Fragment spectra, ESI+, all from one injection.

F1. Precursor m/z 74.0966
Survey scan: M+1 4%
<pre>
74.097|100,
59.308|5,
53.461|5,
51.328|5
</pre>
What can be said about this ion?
Best ion formula, uncertain: C4H12N+. Possibly formed in the source. It comes off at 0.7 min. Energy setting: 35.

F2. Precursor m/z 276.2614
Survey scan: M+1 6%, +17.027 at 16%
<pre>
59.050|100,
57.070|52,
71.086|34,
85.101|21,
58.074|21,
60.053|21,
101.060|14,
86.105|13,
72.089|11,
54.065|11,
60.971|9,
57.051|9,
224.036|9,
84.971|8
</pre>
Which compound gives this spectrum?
C16H35O3+; most likely C16H34O3 as [M+H]+. No structure assigned. The selected precursor is its M+1 isotope peak. It comes off at 0.7 min. Energy setting: 35.

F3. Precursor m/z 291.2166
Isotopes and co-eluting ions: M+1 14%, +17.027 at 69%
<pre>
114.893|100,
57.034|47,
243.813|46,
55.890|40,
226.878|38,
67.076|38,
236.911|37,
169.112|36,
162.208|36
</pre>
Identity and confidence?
Composition C15H31O5+; not identified further. This scan alone may not settle the call. Some main peaks are unassigned, so the spectrum may be mixed. It comes off at 0.7 min. Energy setting: 35.

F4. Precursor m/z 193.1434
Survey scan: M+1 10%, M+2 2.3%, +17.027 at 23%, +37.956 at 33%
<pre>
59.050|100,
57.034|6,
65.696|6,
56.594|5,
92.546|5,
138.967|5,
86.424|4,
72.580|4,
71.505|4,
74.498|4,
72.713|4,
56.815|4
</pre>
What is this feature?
Composition C9H21O4+; not identified further. It comes off at 0.7 min. Energy setting: 35.
Peaks: 59.050: C3H7O+; 57.034: C3H5O+
Structure candidates for C9H20O4 [M+H]+, most likely first: 0.30 2-[2-(2-hydroxypropoxy)propoxy]propan-1-ol, CC(O)COC(C)COC(C)CO; 0.03 CC(CO)OCCCOCCCO (in silico); 0.67 not listed

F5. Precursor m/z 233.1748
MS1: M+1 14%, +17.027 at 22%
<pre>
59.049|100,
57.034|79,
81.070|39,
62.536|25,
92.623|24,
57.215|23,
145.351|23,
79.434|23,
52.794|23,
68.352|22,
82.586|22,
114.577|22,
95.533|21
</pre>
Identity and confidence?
Composition C12H25O4+; not identified further. Some main peaks are unassigned, so the spectrum may be mixed. It comes off at 0.7 min. Energy setting: 35.

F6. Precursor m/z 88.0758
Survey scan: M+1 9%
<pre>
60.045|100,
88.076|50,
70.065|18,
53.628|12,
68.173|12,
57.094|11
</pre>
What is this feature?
C4H10NO+; most likely C4H9NO as [M+H]+. No structure assigned. It comes off at 0.7 min. Energy setting: 35.
Peaks: 88.076: C4H10NO+ (precursor); 70.065: C4H8N+ loss of H2O; 60.045: C2H6NO+ loss of C2H4
Structure candidates for C4H9NO [M+H]+, most likely first: 0.27 N-ethylacetamide, CCNC(C)=O; 0.08 Butyramide, CCCC(N)=O; 0.65 not listed

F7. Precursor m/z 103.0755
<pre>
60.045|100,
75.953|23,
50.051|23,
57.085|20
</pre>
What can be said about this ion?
C5H11O2+; most likely C5H10O2 as [M+H]+. No structure assigned. Some main peaks are unassigned, so the spectrum may be mixed. It comes off at 0.7 min. Energy setting: 35.

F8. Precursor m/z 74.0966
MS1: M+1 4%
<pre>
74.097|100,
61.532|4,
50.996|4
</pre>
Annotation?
Best ion formula, uncertain: C4H12N+. Possibly formed in the source. It comes off at 0.7 min. Energy setting: 35.

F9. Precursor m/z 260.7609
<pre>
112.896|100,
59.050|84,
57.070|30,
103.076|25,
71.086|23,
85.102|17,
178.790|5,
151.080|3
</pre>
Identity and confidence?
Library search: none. No formula scored well. The spectrum may be mixed. It comes off at 0.7 min. Energy setting: 35.

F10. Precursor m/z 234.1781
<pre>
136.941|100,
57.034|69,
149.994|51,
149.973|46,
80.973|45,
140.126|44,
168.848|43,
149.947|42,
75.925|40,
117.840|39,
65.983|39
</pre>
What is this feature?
Composition C12H25O4+; not identified further. The selected precursor is its M+1 isotope peak. The spectrum may be mixed. It comes off at 0.7 min. Energy setting: 35.

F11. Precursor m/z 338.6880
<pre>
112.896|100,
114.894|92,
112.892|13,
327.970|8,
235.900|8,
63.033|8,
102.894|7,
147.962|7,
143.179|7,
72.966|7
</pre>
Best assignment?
Reads as inorganic or metal-containing ion. It comes off at 0.7 min. Energy setting: 35.

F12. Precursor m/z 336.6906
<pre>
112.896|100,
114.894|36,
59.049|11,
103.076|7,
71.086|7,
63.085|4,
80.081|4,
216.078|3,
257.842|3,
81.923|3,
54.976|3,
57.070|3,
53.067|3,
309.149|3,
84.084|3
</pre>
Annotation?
Reads as inorganic or metal-containing ion. It comes off at 0.7 min. Energy setting: 35.

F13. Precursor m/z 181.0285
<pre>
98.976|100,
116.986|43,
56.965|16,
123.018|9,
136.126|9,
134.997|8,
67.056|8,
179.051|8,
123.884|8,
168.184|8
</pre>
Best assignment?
Reads as inorganic or metal-containing ion. It comes off at 0.7 min. Energy setting: 35.

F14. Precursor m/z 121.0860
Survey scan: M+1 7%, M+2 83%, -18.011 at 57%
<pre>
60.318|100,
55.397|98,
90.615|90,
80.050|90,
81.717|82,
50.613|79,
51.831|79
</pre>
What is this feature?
Best ion formula, uncertain: C5H13O3+. This scan alone may not settle the call. Some main peaks are unassigned, so the spectrum may be mixed. It comes off at 0.7 min. Energy setting: 35.

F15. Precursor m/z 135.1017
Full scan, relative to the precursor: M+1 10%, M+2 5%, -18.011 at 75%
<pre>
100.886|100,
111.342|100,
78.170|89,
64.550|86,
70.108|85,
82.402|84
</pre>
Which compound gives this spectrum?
Composition C6H15O3+; not identified further. This scan alone may not settle the call. Some main peaks are unassigned, so the spectrum may be mixed. It comes off at 0.7 min. Energy setting: 35.

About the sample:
Source: Vibrio cholerae
Acquired on: Thermo Fusion Orbitrap
Material: bacterial cells
Method: hilic pos
Strain: N16961 background
This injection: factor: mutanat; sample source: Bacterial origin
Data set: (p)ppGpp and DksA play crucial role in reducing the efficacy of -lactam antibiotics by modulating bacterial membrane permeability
